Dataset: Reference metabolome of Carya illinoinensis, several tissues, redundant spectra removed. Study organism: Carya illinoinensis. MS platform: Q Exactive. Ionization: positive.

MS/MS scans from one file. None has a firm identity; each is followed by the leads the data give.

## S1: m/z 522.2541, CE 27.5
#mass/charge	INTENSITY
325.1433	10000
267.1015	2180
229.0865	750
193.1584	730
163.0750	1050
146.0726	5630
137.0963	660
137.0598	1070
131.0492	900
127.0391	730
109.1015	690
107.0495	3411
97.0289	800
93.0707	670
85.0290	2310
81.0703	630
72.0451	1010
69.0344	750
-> Low-mass fragments fit 137.0963 C9H13O+, 137.0598 C8H9O2+, 127.0391 C6H7O3+, 109.1015 C8H13+, 107.0495 C7H7O+, 97.0289 C5H5O2+, 81.0703 C6H9+. No formula scored well. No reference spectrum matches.

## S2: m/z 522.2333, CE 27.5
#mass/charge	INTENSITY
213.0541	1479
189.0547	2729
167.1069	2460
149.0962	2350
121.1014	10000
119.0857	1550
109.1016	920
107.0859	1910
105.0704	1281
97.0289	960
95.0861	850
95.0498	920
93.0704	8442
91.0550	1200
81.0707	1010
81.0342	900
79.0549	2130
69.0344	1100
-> Low-mass fragments fit 167.1069 C10H15O2+, 149.0962 C10H13O+, 121.1014 C9H13+, 119.0857 C9H11+, 109.1016 C8H13+, 107.0859 C8H11+, 105.0704 C8H9+, 97.0289 C5H5O2+, 93.0704 C7H9+. No formula scored well. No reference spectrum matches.

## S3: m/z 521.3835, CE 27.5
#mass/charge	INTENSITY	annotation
521.3820	7041	precursor
227.1276	10000	C12H19O4+
181.1221	1240	C11H17O2+
163.1118	4771	C11H15O+
145.1011	2159	C11H13+
135.1169	3430	C10H15+
107.0860	2010	C8H11+
95.0860	4021	C7H11+
93.0704	3250	C7H9+
85.1017	880	C6H13+
83.0862	1331	C6H11+
81.0705	2700	C6H9+
79.0549	1750	C6H7+
71.0863	1890	C5H11+
69.0707	1220	C5H9+
67.0551	1860	C5H7+
57.0707	2729	C4H9+
55.0551	970	C4H7+
-> Best ion formula, uncertain: C31H53O6+. Confidence 0.81.

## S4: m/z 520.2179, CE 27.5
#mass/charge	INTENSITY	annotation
367.1288	2330
355.1292	900
341.1381	7300	C20H21O5+
339.1334	3191
323.1282	1100	C20H19O4+
241.0853	830	C15H13O3+
193.0862	820	C11H13O3+
177.0544	1310	C10H9O3+
161.0597	1530	C10H9O2+
160.0883	880
159.0804	1460	C11H11O+
137.0597	2681	C8H9O2+
121.0650	1600	C8H9O+
107.0495	10000	C7H7O+
99.0445	3511	C5H7O2+
97.0289	1290	C5H5O2+
85.0290	3611	C4H5O2+
69.0342	1160	C4H5O+
-> Best ion formula, uncertain: C26H34NO10+. Confidence 0.69.

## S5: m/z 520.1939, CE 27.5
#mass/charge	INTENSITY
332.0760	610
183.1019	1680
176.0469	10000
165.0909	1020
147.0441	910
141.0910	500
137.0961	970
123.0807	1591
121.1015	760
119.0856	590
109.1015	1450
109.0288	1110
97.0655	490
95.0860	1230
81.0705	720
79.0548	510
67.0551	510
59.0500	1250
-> Low-mass fragments fit 137.0961 C9H13O+, 123.0807 C8H11O+, 121.1015 C9H13+, 119.0856 C9H11+, 109.1015 C8H13+, 109.0288 C6H5O2+, 95.0860 C7H11+. Formula candidates: C27H31NNaO8+, score 0.31; C33H30NO3S+, score 0.24. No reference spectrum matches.

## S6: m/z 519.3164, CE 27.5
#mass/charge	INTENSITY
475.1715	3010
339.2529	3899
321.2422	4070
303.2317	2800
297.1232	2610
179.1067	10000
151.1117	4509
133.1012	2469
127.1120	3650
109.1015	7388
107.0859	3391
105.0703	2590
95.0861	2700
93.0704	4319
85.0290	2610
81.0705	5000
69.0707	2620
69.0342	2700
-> Precursor loses C6H12O6 to 339.2529. Low-mass fragments fit 151.1117 C10H15O+, 133.1012 C10H13+, 127.1120 C8H15O+, 109.1015 C8H13+, 107.0859 C8H11+, 105.0703 C8H9+, 95.0861 C7H11+, 93.0704 C7H9+. No formula scored well. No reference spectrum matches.

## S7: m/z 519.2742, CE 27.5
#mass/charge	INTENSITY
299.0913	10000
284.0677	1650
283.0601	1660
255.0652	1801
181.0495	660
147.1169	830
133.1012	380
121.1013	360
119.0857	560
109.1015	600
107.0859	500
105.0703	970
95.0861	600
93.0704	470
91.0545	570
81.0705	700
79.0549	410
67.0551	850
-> Formula candidates: C32H39O6+, score 0.79. Under C32H39O6+: peaks explained: 299.0913 C17H15O5+, 283.0601 C16H11O5+, 255.0652 C15H11O4+, 181.0495 C9H9O4+, 147.1169 C11H15+, 119.0857 C9H11+, 109.1015 C8H13+, 107.0859 C8H11+, 105.0703 C8H9+, 95.0861 C7H11+, 93.0704 C7H9+, 91.0545 C7H7+, 81.0705 C6H9+, 79.0549 C6H7+, 67.0551 C5H7+. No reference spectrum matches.

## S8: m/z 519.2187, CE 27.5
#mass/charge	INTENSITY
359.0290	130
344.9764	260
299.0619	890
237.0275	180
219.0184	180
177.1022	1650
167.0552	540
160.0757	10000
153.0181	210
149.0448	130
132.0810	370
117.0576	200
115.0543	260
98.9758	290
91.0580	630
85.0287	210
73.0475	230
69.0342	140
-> Formula candidates: C22H35N2O12+, score 0.19. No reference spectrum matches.

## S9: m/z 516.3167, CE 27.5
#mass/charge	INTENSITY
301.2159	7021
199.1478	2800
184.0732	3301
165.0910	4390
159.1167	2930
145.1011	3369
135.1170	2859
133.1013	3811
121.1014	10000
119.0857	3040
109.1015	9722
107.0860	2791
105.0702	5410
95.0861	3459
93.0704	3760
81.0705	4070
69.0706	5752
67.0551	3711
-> Low-mass fragments fit 159.1167 C12H15+, 145.1011 C11H13+, 135.1170 C10H15+, 133.1013 C10H13+, 121.1014 C9H13+, 119.0857 C9H11+, 109.1015 C8H13+, 107.0860 C8H11+, 105.0702 C8H9+, 95.0861 C7H11+, 93.0704 C7H9+. Formula candidates: C26H46NO9+, score 0.46. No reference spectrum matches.

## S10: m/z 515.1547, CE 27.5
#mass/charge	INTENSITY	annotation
177.0546	10000	C10H9O3+
149.0597	830	C9H9O2+
147.0438	1190	C9H7O2+
145.0284	4919	C9H5O2+
121.1015	850	C9H13+
119.0857	860	C9H11+
117.0337	2271	C8H5O+
109.1014	1150	C8H13+
107.0859	1090	C8H11+
105.0702	1060	C8H9+
95.0860	1370	C7H11+
93.0704	1120	C7H9+
91.0547	860	C7H7+
89.0391	900	C7H5+
81.0706	1470	C6H9+
69.0707	830	C5H9+
69.0343	750	C4H5O+
67.0549	690	C5H7+
-> Likely formula C26H26O11 ([M+H]+, ion C26H27O11+). Confidence 0.81.

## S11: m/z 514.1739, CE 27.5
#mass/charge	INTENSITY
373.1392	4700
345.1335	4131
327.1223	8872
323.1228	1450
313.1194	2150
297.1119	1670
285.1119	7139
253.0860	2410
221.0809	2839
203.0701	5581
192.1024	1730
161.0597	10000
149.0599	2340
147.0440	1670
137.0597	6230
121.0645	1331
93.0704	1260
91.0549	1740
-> Low-mass fragments fit 121.0645 C8H9O+, 93.0704 C7H9+. No formula scored well. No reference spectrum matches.

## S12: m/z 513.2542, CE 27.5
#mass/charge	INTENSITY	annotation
334.1073	1000
185.1172	2939	C10H17O3+
167.1068	6572	C10H15O2+
149.0963	1190	C10H13O+
146.0598	1400
139.1117	2771	C9H15O+
125.0598	1250	C7H9O2+
123.1170	3259	C9H15+
121.1014	10000	C9H13+
97.0652	1310	C6H9O+
95.0860	1550	C7H11+
95.0495	1650	C6H7O+
93.0704	1580	C7H9+
85.0288	930	C4H5O2+
81.0706	4260	C6H9+
79.0548	1680	C6H7+
71.0498	1600	C4H7O+
67.0549	1240	C5H7+
-> Best ion formula, uncertain: C22H41O13+. Confidence 0.55.

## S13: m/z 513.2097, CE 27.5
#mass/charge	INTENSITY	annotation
513.2092	10000	precursor
351.1565	570	C20H24NaO4+
350.1491	250	C20H23NaO4+•
291.0996	120	C17H16NaO3+
207.0650	120	C11H11O4+
165.0911	120	C10H13O2+
123.0807	140	C8H11O+
121.1013	250	C9H13+
119.0856	180	C9H11+
109.1014	130	C8H13+
107.0857	150	C8H11+
105.0702	180	C8H9+
95.0859	200	C7H11+
93.0705	220	C7H9+
91.0548	150	C7H7+
81.0705	210	C6H9+
79.0549	120	C6H7+
67.0549	110	C5H7+
-> Best ion formula, uncertain: C26H34NaO9+. Confidence 0.55.

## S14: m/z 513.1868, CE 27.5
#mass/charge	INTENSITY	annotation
513.1879	770	precursor
351.1335	2061	C20H19N2O4+
334.1072	7202	C20H16NO4+
316.0966	5151	C20H14NO3+
301.0732	2360	C19H11NO3+•
298.0860	1130
288.1012	610
273.0795	300
272.1073	290
271.0737	280
270.0914	670	C19H12NO+
175.0390	470	C10H7O3+
160.0758	280
146.0600	10000	C9H8NO+
144.0806	610	C10H10N+
97.0287	380
85.0290	830	C4H5O2+
69.0343	450	C4H5O+
-> Best ion formula, uncertain: C26H29N2O9+. Confidence 0.69.

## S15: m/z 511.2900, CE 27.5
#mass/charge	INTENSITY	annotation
511.2902	7290	precursor
211.1328	9561	C12H19O3+
193.1224	8330	C12H17O2+
119.0858	5112	C9H11+
105.0703	5811	C8H9+
95.0860	3611	C7H11+
95.0497	6411	C6H7O+
93.0704	6152	C7H9+
91.0548	8960	C7H7+
85.0290	4580	C4H5O2+
83.0862	4451	C6H11+
83.0498	5098	C5H7O+
81.0705	8608	C6H9+
81.0341	10000	C5H5O+
79.0549	8052	C6H7+
67.0550	9531	C5H7+
55.0551	5991	C4H7+
55.0187	5688	C3H3O+
-> Likely formula C27H42O9 ([M+H]+, ion C27H43O9+). Confidence 0.75.

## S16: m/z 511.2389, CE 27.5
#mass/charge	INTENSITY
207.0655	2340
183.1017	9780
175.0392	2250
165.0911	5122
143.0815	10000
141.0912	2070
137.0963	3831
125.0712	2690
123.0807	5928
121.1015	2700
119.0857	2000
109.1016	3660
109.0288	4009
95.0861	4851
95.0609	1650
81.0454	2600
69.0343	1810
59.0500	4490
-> Low-mass fragments fit 165.0911 C10H13O2+, 143.0815 C6H11N2O2+, 141.0912 C8H13O2+, 137.0963 C9H13O+, 125.0712 C6H9N2O+, 123.0807 C8H11O+, 121.1015 C9H13+, 119.0857 C9H11+, 109.1016 C8H13+, 109.0288 C6H5O2+, 95.0861 C7H11+, 95.0609 C5H7N2+. No formula scored well. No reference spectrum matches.

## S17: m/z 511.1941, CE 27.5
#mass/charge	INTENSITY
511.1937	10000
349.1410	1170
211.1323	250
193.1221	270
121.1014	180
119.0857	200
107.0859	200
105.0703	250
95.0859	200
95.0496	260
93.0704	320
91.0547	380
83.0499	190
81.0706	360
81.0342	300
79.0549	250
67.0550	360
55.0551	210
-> Precursor loses C6H10O5 to 349.1410. Low-mass fragments fit 121.1014 C9H13+, 119.0857 C9H11+, 107.0859 C8H11+, 105.0703 C8H9+, 95.0859 C7H11+, 95.0496 C6H7O+, 93.0704 C7H9+, 91.0547 C7H7+. No formula scored well. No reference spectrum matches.

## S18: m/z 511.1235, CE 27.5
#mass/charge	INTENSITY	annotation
511.1302	180
350.0745	300
349.0705	10000	C20H13O6+
348.0624	240
332.0672	2529
331.0599	8369	C20H11O5+
321.0761	430	C19H13O5+
313.0491	230
303.0648	2330	C19H11O4+
285.0542	220
279.0647	300
275.0705	750	C18H11O3+
247.0754	420	C17H11O2+
183.0691	250
97.0289	310
85.0290	910	C4H5O2+
81.0334	170
69.0342	370
-> Best ion formula, uncertain: C26H23O11+. Confidence 0.67.

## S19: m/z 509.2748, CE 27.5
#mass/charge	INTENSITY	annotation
509.2758	10000	precursor
211.1328	8159	C12H19O3+
193.1223	7139	C12H17O2+
161.0961	2720	C11H13O+
133.1012	5332	C10H13+
119.0857	3359	C9H11+
107.0857	2130	C8H11+
105.0703	4651	C8H9+
95.0497	3311	C6H7O+
93.0704	3950	C7H9+
91.0548	5840	C7H7+
85.0290	3330	C4H5O2+
83.0861	3340	C6H11+
81.0705	5791	C6H9+
81.0341	6768	C5H5O+
79.0549	4080	C6H7+
67.0550	4319	C5H7+
55.0550	3391	C4H7+
-> Best ion formula, uncertain: C27H41O9+. Confidence 0.79.

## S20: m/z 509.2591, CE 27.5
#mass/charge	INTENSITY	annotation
333.0600	6748
253.1438	7949	C14H21O4+
235.1329	10000	C14H19O3+
217.1223	6621	C14H17O2+
151.0755	3740	C9H11O2+
147.1168	5562	C11H15+
137.0600	3821	C8H9O2+
127.0391	4070	C6H7O3+
121.1015	3611	C9H13+
121.0651	5112	C8H9O+
107.0858	3259	C8H11+
105.0704	4790	C8H9+
97.0654	3250	C6H9O+
93.0704	5161	C7H9+
91.0547	3860	C7H7+
81.0706	4451	C6H9+
79.0549	3291	C6H7+
69.0343	3081	C4H5O+
-> Likely formula C23H40O12 ([M+H]+, ion C23H41O12+). Confidence 0.81.

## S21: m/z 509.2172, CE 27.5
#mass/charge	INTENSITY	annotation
355.1536	1331	C21H23O5+
337.1435	1490	C21H21O4+
311.1274	1660	C19H19O4+
297.1124	2140	C18H17O4+
285.1122	1030	C17H17O4+
265.0861	1150	C17H13O3+
207.1015	6128	C12H15O3+
195.1018	2340	C11H15O3+
189.0910	4890	C12H13O2+
175.0755	2571	C11H11O2+
161.0961	1920	C11H13O+
161.0597	8760	C10H9O2+
151.0754	4180	C9H11O2+
137.0598	10000	C8H9O2+
129.0700	1090	C10H9+
122.0365	970
119.0493	1130	C8H7O+
91.0548	1720	C7H7+
-> Likely formula C29H32O8 ([M+H]+, ion C29H33O8+). Confidence 0.83.

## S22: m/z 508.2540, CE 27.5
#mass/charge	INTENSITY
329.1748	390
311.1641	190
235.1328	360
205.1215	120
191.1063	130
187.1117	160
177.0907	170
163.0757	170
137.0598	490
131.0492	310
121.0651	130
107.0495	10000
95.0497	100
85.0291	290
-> Formula candidates: C26H38NO9+, score 0.88. Under C26H38NO9+: fragments: 137.0598 C8H9O2+, 107.0495 C7H7O+. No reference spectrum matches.

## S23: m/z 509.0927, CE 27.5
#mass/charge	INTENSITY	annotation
334.0633	190
333.0603	10000	C16H13O8+
304.0575	120
287.0547	340
259.0602	430	C14H11O5+
231.0651	260
179.0338	310
167.0340	660	C8H7O4+
159.0287	130
153.0184	270
151.0390	130
141.0181	170
131.0339	250
125.0236	180
113.0237	310
85.0290	780	C4H5O2+
73.0292	300
71.0135	170
-> [M+H]+ of C22H20O14; a weak lead is COc1c(O)cc(-c2oc3cc(O)cc(O)c3c(=O)c2OC2OC(C(=O)O)C(O)C(O)C2O)cc1O or something close to it. Class: Flavonoids. Confidence 0.52.

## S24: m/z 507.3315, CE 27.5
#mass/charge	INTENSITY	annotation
507.3326	380	precursor
331.0814	1060
317.0647	470
205.1220	390
177.0545	1630	C10H9O3+
165.0910	10000	C10H13O2+
145.0284	700	C9H5O2+
137.0961	1500	C9H13O+
123.1168	330
119.0859	470	C9H11+
109.1015	910	C8H13+
105.0702	320
95.0860	580	C7H11+
93.0703	530	C7H9+
91.0550	360
81.0705	730	C6H9+
69.0705	320
67.0551	670	C5H7+
-> Likely formula C29H46O7 ([M+H]+, ion C29H47O7+). Class: Prenol lipids. Confidence 0.79.

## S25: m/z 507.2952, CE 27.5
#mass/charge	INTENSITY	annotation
507.2946	3679	precursor
207.1379	2871	C13H19O2+
171.1169	3110	C13H15+
147.1169	4290	C11H15+
119.0857	3650	C9H11+
107.0859	3120	C8H11+
105.0703	5439	C8H9+
95.0861	4590	C7H11+
95.0497	3391	C6H7O+
93.0704	8472	C7H9+
91.0548	7368	C7H7+
83.0497	2469	C5H7O+
81.0705	6528	C6H9+
81.0341	2600	C5H5O+
79.0549	10000	C6H7+
67.0550	9731	C5H7+
55.0551	3750	C4H7+
55.0187	2690	C3H3O+
-> Best ion formula, uncertain: C28H43O8+. Confidence 0.81.
